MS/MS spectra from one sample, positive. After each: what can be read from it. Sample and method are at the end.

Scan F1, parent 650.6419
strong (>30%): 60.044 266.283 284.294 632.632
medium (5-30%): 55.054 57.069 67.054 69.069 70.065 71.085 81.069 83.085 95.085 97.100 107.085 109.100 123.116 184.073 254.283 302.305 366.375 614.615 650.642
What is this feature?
Composition C42H84NO3+; not identified further. Class: Sphingolipids. It comes off at 17.1 min.
Peaks: 650.642 C42H84NO3+ (precursor) | 266.283 C18H36N+ | 254.283 C17H36N+ | 123.116 C9H15+ | 109.100 C8H13+ | 107.085 C8H11+ | 97.100 C7H13+ | 95.085 C7H11+ | 83.085 C6H11+ | 81.069 C6H9+ | 71.085 C5H11+ | 70.065 C4H8N+ | 69.069 C5H9+ | 67.054 C5H7+ | 60.044 C2H6NO+ | 57.069 C4H9+ | 55.054 C4H7+

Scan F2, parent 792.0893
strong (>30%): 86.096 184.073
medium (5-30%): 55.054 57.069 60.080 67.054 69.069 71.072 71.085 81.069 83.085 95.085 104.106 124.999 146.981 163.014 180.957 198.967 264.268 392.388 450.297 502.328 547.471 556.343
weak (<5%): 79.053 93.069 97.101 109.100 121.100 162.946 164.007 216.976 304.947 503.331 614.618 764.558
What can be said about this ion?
Fragments with one fitting formula: 104.106 C5H14NO+, 95.085 C7H11+, 86.096 C5H12N+, 83.085 C6H11+, 81.069 C6H9+, 71.085 C5H11+, 69.069 C5H9+, 67.054 C5H7+, 60.080 C3H10N+, 57.069 C4H9+, 55.054 C4H7+. Often a marker: 104.106 (choline); isomers are possible. It comes off at 16.3 min.

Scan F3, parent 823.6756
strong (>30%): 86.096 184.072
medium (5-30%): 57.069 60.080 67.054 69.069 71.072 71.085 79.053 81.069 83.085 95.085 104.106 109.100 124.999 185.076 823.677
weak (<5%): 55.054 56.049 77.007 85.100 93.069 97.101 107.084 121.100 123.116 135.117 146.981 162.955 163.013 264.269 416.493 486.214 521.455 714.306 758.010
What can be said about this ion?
Fragments with one fitting formula: 109.100 C8H13+, 104.106 C5H14NO+, 95.085 C7H11+, 86.096 C5H12N+, 83.085 C6H11+, 81.069 C6H9+, 79.053 C6H7+, 71.085 C5H11+, 69.069 C5H9+, 67.054 C5H7+, 60.080 C3H10N+, 57.069 C4H9+. It comes off at 15.6 min.

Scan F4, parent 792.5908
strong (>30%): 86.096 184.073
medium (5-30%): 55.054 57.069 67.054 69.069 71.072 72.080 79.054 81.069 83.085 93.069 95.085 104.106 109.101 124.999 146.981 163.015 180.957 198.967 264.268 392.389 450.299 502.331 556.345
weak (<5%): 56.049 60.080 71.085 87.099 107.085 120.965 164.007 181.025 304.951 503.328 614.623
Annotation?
Fragments with one fitting formula: 109.101 C8H13+, 104.106 C5H14NO+, 95.085 C7H11+, 93.069 C7H9+, 86.096 C5H12N+, 83.085 C6H11+, 81.069 C6H9+, 79.054 C6H7+, 72.080 C4H10N+, 69.069 C5H9+, 67.054 C5H7+, 57.069 C4H9+, 55.054 C4H7+. Often a marker: 104.106 (choline); isomers are possible. It comes off at 16.3 min.

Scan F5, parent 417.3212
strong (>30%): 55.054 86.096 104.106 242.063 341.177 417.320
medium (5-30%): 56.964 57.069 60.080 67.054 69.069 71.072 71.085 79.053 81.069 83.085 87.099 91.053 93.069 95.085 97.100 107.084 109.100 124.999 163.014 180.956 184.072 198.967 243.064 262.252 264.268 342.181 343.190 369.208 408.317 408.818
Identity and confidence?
Fragments with one fitting formula: 109.100 C8H13+, 107.084 C8H11+, 104.106 C5H14NO+, 97.100 C7H13+, 95.085 C7H11+, 93.069 C7H9+, 91.053 C7H7+, 86.096 C5H12N+, 83.085 C6H11+, 81.069 C6H9+, 79.053 C6H7+, 71.085 C5H11+, 69.069 C5H9+, 67.054 C5H7+, 60.080 C3H10N+, 57.069 C4H9+, 55.054 C4H7+. Often a marker: 104.106 (choline); isomers are possible. It comes off at 17.5 min.

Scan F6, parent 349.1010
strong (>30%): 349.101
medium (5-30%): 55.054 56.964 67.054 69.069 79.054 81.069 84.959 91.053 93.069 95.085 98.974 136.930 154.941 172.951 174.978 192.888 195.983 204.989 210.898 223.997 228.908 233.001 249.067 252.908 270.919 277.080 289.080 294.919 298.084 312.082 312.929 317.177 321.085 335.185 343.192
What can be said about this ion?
Losses from the precursor: C2H4O2 to 289.080. Fragments with one fitting formula: 95.085 C7H11+, 93.069 C7H9+, 91.053 C7H7+, 81.069 C6H9+, 79.054 C6H7+, 69.069 C5H9+, 67.054 C5H7+, 55.054 C4H7+. Often a marker: 91.053 (benzyl or tropylium); isomers are possible. It comes off at 17.4 min.

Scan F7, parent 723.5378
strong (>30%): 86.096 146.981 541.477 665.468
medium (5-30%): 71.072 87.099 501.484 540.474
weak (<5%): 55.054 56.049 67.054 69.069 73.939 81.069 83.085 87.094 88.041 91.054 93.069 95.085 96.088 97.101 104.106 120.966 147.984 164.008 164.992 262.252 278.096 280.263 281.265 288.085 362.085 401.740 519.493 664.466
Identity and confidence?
Composition C39H77N2NaO6P+; not identified further. Class: Sphingolipids. It comes off at 15.9 min.
Peaks: 540.474 C36H62NO2+ | 146.981 C2H5NaO4P+ | 86.096 C5H12N+

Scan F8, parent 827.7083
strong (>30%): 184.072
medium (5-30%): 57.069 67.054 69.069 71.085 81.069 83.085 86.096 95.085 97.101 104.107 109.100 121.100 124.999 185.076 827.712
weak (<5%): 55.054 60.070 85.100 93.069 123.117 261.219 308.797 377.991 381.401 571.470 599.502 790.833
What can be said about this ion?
Fragments with one fitting formula: 121.100 C9H13+, 109.100 C8H13+, 104.107 C5H14NO+, 97.101 C7H13+, 95.085 C7H11+, 86.096 C5H12N+, 83.085 C6H11+, 81.069 C6H9+, 71.085 C5H11+, 69.069 C5H9+, 67.054 C5H7+, 57.069 C4H9+. It comes off at 15.6 min.

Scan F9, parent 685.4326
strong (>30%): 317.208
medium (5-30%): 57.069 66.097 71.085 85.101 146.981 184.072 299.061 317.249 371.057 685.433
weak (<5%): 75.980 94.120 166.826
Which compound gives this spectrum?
Composition C42H63NaO4P+; not identified further. This ion alone may not settle the call. It comes off at 15.6 min.

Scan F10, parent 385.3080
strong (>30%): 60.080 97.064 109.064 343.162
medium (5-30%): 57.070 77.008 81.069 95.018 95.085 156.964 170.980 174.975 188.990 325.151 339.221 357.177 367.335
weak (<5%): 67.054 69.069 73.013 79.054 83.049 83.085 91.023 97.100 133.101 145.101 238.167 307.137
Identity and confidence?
Fragments with one fitting formula: 109.064 C7H9O+, 97.064 C6H9O+, 95.085 C7H11+, 81.069 C6H9+, 60.080 C3H10N+, 57.070 C4H9+. It comes off at 16.7 min.

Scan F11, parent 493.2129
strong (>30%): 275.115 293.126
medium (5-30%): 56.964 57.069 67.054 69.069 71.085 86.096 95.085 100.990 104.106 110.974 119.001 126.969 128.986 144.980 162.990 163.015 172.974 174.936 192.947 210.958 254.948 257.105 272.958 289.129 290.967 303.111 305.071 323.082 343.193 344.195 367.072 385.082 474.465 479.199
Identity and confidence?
Fragments with one fitting formula: 104.106 C5H14NO+, 95.085 C7H11+, 86.096 C5H12N+, 71.085 C5H11+, 69.069 C5H9+, 67.054 C5H7+, 57.069 C4H9+. Often a marker: 86.096 (leucine or isoleucine immonium); isomers are possible. It comes off at 17.6 min.

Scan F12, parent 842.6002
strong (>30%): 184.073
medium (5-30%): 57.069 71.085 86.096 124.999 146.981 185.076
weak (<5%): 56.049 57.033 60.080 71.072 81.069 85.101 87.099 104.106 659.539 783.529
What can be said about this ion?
Best ion formula, uncertain: C48H86NNaO7P+. It comes off at 16.5 min.
Peaks: 146.981 C2H5NaO4P+ | 86.096 C5H12N+ | 71.085 C5H11+ | 57.069 C4H9+

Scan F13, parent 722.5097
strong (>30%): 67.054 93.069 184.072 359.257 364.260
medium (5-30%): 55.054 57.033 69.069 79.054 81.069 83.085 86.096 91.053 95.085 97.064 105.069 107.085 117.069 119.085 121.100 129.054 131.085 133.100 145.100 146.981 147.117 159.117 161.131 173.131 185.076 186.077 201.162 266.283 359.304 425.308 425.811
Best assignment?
Likely formula C41H72NO7P ([M+H]+, ion C41H73NO7P+). Class: Glycerophospholipids. It comes off at 17.5 min.
Peaks: 364.260 C25H34NO+ | 266.283 C18H36N+ | 201.162 C15H21+ | 184.072 C5H15NO4P+ | 173.131 C13H17+ | 161.131 C12H17+ | 147.117 C11H15+ | 145.100 C11H13+ | 133.100 C10H13+ | 131.085 C10H11+ | 129.054 C6H9O3+ | 121.100 C9H13+ | 119.085 C9H11+ | 117.069 C9H9+ | 107.085 C8H11+ | 105.069 C8H9+ | 97.064 C6H9O+ | 95.085 C7H11+ | 93.069 C7H9+ | 91.053 C7H7+ | 86.096 C5H12N+ | 83.085 C6H11+ | 81.069 C6H9+ | 79.054 C6H7+ | 69.069 C5H9+ | 67.054 C5H7+ | 57.033 C3H5O+ | 55.054 C4H7+

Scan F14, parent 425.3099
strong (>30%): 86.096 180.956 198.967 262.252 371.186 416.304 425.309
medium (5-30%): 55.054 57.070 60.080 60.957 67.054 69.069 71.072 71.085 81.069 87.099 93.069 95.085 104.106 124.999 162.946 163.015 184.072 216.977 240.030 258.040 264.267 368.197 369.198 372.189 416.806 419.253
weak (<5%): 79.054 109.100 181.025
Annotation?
Fragments with one fitting formula: 104.106 C5H14NO+, 95.085 C7H11+, 93.069 C7H9+, 86.096 C5H12N+, 81.069 C6H9+, 71.085 C5H11+, 69.069 C5H9+, 67.054 C5H7+, 60.080 C3H10N+, 57.070 C4H9+, 55.054 C4H7+. It comes off at 17.4 min.

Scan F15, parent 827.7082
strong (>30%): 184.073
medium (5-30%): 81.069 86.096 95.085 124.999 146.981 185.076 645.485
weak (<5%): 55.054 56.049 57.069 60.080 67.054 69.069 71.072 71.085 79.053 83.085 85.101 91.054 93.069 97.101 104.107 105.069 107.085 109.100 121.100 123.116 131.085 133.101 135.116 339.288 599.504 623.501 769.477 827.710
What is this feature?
Fragments with one fitting formula: 95.085 C7H11+, 86.096 C5H12N+, 81.069 C6H9+. It comes off at 17.0 min.

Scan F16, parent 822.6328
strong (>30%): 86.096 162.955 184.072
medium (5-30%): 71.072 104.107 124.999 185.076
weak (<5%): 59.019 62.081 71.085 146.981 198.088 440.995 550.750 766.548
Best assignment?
Likely the lipid PC O-40:5 (C48H88NO7P, [M+H]+). It comes off at 15.5 min.
Peaks: 198.088 C6H17NO4P+ | 184.072 C5H15NO4P+ | 124.999 C2H6O4P+ | 104.107 C5H14NO+ | 86.096 C5H12N+ | 71.085 C5H11+

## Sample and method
Species: Homo sapiens
MS platform: Orbitrap Fusion Lumos
Study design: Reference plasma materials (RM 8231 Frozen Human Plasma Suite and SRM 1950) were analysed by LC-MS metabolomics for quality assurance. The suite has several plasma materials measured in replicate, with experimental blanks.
Sample metadata: group: suite 1 material B; method: C18 HSS T3, positive mode; material: plasma (NIST RM 8231 suite); extract: cold ethanol protein precipitation
Dataset: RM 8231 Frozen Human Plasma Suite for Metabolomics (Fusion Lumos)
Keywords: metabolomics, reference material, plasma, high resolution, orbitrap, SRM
